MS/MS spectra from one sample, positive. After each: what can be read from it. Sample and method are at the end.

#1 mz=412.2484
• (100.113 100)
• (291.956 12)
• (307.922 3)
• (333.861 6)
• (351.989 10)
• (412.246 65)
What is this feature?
C25H34NO4+; most likely C25H33NO4 as [M+H]+. No structure assigned. Confidence 0.76. Elutes at 1088 s.

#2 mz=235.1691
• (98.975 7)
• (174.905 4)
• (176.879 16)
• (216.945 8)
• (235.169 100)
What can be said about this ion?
Tentative composition C15H23O2+. This scan alone may not settle the call. Elutes at 1091 s.

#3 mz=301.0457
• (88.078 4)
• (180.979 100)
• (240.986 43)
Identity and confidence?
Likely inorganic or metal-containing ion. This scan alone may not settle the call. Confidence 0.72. Elutes at 1098 s.

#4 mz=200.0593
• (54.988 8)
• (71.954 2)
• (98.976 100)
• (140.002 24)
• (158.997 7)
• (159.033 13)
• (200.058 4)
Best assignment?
Reads as calcium adduct ion (CaC7H14NO3+). Confidence 0.58. Elutes at 1114 s.

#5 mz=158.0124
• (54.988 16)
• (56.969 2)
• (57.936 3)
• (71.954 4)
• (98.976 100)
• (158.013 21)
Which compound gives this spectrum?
Tentative composition C2H8NO5S+. Likely class: Organic sulfuric acids and derivatives. Confidence 0.76. Elutes at 1106 s.

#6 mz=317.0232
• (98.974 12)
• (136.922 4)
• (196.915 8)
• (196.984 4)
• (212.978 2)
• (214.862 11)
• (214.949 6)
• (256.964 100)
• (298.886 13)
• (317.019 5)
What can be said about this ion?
Likely inorganic or metal-containing ion. Confidence 0.80. Elutes at 1087 s.

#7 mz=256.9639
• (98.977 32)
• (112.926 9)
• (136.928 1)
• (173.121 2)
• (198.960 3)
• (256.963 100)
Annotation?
Likely inorganic or metal-containing ion. This scan alone may not settle the call. Confidence 0.78. Elutes at 1098 s.

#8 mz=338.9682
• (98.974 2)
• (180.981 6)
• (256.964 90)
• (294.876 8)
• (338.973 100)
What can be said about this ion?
Likely inorganic or metal-containing ion. This scan alone may not settle the call. Confidence 0.76. Elutes at 1088 s.

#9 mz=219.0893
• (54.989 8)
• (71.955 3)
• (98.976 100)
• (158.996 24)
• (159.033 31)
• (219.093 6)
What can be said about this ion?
Likely metal adduct ion. Confidence 0.71. Elutes at 1109 s.

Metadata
Run details: material: lipid standards; method: reversed-phase LC-MS, positive mode, QTOF; run type: standard
Study: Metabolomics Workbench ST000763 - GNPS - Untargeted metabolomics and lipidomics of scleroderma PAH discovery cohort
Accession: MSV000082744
